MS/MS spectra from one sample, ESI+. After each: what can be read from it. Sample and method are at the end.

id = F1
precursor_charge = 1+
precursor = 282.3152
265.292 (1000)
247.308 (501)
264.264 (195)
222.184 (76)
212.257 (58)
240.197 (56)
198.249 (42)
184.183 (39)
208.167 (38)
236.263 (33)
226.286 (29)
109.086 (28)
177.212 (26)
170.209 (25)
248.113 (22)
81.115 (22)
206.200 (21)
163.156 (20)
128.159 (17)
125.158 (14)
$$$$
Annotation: Tentative composition C19H40N+. This scan alone may not settle the call. Retention 49.1 min.

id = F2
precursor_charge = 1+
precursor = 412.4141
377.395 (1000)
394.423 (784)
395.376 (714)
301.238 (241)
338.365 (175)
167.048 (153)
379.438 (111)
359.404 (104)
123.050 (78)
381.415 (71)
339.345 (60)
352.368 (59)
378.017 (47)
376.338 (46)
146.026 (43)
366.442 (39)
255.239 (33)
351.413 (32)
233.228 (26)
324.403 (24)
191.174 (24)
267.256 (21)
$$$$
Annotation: Tentative composition C26H54NO2+. This scan alone may not settle the call. Much of the strong signal is not assigned to this ion. Retention 49.3 min.

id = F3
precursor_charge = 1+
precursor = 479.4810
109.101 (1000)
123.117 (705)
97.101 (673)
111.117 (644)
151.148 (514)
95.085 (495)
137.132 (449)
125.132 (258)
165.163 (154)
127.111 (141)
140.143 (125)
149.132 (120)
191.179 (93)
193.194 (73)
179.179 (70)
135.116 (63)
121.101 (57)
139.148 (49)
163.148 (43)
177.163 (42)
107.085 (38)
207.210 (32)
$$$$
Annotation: By mass alone: 165.163 C12H21+, 151.148 C11H19+, 149.132 C11H17+, 140.143 C9H18N+, 137.132 C10H17+, 135.116 C10H15+, 125.132 C9H17+, 123.117 C9H15+, 121.101 C9H13+, 111.117 C8H15+, 109.101 C8H13+, 97.101 C7H13+, 95.085 C7H11+. Retention 49.5 min.

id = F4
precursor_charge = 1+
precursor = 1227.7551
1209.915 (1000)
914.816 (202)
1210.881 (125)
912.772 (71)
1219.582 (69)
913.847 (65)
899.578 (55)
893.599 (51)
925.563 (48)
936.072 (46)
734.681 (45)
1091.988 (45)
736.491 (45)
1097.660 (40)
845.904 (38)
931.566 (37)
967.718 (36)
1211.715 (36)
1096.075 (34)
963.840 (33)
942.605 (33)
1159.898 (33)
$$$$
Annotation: Tentative composition C60H111N2O23+. This ion alone may not settle the call. Much of the strong signal is not assigned to this ion. Retention 49.5 min.

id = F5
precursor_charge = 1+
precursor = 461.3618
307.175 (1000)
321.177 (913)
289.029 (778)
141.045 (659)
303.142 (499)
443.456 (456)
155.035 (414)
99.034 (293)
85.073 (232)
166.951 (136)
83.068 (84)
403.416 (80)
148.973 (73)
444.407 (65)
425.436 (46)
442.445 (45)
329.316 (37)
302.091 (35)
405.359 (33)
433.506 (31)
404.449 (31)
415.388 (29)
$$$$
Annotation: Composition C29H49O4+; not identified further. This scan alone may not settle the call. Much of the strong signal is not assigned to this ion. Retention 49.6 min.

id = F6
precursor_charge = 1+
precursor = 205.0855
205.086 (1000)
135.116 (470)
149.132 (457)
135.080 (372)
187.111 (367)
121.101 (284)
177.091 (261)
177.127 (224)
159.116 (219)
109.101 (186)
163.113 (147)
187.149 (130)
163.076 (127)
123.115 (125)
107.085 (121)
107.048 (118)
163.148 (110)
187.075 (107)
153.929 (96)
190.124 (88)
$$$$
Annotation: Composition C12H13O3+; not identified further. Retention 49.7 min.

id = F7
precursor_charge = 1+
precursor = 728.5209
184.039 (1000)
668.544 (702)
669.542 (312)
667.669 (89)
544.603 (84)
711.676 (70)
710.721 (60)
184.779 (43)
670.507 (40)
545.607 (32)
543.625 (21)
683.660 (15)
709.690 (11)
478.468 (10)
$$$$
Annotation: Tentative composition C40H75NO8P+. This scan alone may not settle the call. Retention 49.7 min.

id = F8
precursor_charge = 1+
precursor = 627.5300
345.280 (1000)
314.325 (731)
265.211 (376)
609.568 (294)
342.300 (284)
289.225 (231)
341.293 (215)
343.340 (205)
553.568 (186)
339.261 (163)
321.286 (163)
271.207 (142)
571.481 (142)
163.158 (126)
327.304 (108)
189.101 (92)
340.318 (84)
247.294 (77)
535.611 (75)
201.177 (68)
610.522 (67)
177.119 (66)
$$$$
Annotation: Composition C41H71O4+; not identified further. This scan alone may not settle the call. Retention 49.8 min.

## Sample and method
Source: Homo sapiens
Mass spectrometer: LTQ Orbitrap Velos
Material: primary lung fibroblasts
Method: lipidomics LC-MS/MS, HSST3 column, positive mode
Treatment: icMERS-CoV infection
Time: 0 h
Data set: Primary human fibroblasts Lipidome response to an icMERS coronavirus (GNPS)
